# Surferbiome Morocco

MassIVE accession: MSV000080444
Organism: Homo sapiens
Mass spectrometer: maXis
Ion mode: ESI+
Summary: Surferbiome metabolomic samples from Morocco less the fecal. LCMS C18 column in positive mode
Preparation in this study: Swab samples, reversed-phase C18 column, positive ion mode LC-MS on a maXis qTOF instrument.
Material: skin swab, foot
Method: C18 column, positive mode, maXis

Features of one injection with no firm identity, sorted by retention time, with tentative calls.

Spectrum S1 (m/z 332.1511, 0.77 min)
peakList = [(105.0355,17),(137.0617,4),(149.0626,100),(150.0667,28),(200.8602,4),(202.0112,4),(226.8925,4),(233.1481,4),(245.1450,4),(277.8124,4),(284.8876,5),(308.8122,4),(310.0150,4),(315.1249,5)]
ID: Composition C18H22NO5+; not identified further. This scan alone may not settle the call.
Peak formulas, by exact mass: 315.1249 C18H19O5+ (loss of NH3) | 149.0626 C9H9O2+ | 105.0355 C7H5O+

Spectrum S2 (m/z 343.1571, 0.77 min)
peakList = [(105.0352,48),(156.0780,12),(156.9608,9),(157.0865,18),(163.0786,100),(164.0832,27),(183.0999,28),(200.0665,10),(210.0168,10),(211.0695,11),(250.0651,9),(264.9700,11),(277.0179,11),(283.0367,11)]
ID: Composition C20H23O5+; not identified further.

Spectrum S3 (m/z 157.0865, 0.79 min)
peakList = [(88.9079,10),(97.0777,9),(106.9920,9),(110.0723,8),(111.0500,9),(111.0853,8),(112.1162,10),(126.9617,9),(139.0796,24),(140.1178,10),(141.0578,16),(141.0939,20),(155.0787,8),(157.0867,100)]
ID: Composition C8H13O3+; not identified further. This scan alone may not settle the call.

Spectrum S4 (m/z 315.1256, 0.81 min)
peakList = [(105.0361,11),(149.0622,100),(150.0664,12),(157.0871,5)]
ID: [M+H]+ of C18H18O5, probably Diethylene glycol dibenzoate, O=C(OCCOCCOC(=O)c1ccccc1)c1ccccc1. This scan alone may not settle the call.
Chance of each structure for C18H18O5 [M+H]+: Diethylene glycol dibenzoate, O=C(OCCOCCOC(=O)c1ccccc1)c1ccccc1, p=83% | other, p=17%
Peak formulas, by exact mass: 157.0871 C8H13O3+ | 149.0622 C9H9O2+ (piece *CCOC(=O)c1ccccc1) | 105.0361 C7H5O+ benzoyl

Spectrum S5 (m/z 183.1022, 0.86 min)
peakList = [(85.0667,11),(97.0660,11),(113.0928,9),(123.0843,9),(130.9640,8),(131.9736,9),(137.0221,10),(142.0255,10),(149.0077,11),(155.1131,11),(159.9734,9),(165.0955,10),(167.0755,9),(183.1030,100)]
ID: Composition C10H15O3+; not identified further.

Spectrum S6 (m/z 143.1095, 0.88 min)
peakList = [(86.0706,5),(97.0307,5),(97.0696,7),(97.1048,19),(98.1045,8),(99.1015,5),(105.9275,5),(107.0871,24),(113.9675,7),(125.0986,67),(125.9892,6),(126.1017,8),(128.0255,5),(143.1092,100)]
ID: Mass differences fit H2O to 125.0986, 2 H2O to 107.0871, CH2O2 to 97.1048. By mass alone: 125.0986 C8H13O+. No confident formula. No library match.

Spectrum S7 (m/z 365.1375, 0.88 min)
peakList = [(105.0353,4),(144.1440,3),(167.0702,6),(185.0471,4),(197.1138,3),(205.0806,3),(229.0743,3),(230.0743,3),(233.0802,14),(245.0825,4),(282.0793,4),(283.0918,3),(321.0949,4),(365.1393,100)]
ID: Composition C20H22NaO5+; not identified further. This ion alone may not settle the call.

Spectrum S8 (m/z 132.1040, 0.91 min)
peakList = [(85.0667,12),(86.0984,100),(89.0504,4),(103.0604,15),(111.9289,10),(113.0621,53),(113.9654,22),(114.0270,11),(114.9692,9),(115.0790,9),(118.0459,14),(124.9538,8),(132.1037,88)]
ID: Ion formula probably C6H14NO2+. This scan alone may not settle the call.

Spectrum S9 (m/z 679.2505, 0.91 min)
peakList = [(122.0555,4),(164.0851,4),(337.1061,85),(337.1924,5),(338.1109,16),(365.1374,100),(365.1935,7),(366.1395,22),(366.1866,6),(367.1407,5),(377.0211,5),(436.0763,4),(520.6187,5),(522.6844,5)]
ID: No confident formula. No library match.

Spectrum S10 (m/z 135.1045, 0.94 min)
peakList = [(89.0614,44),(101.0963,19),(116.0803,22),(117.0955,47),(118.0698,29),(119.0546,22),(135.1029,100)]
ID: Ion C6H15O3+, likely [M+H]+ of C6H14O3; structure open.

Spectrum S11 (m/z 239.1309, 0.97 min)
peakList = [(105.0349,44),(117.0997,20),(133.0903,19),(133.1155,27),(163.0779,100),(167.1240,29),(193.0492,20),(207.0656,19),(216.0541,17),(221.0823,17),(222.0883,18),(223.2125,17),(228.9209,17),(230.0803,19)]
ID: Ion formula probably C13H19O4+. This scan alone may not settle the call. Some main peaks are unassigned, so the spectrum may be mixed.

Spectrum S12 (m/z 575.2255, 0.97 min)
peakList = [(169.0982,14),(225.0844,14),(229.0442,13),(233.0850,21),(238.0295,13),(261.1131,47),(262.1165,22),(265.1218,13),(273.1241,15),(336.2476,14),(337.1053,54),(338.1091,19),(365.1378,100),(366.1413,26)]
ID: Ion C31H36NaO9+, likely [M+Na]+ of C31H36O9; structure open. This scan alone may not settle the call.
Peak formulas, by exact mass: 337.1053 C18H18NaO5+ | 233.0850 C13H13O4+

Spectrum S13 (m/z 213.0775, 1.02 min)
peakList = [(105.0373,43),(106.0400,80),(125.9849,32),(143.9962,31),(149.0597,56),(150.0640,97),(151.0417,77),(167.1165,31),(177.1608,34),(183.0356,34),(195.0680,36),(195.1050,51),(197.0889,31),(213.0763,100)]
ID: Ion formula probably C10H13O5+. Some main peaks are unassigned, so the spectrum may be mixed.

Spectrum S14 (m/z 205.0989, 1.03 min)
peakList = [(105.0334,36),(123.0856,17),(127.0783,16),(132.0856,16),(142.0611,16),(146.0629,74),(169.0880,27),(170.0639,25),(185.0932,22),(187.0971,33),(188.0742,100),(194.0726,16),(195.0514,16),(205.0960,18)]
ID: Composition C11H13N2O2+; not identified further.

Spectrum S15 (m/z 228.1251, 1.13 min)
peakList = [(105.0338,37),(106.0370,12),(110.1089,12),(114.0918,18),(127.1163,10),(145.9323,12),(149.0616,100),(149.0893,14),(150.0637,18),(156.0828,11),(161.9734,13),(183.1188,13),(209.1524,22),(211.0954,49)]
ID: Ion formula probably C11H18NO4+.
Peak formulas, by exact mass: 156.0828 C11H10N+ (loss of H8O4) | 149.0616 C9H9O2+ (loss of C2H9NO2) | 114.0918 C6H12NO+ | 105.0338 C7H5O+
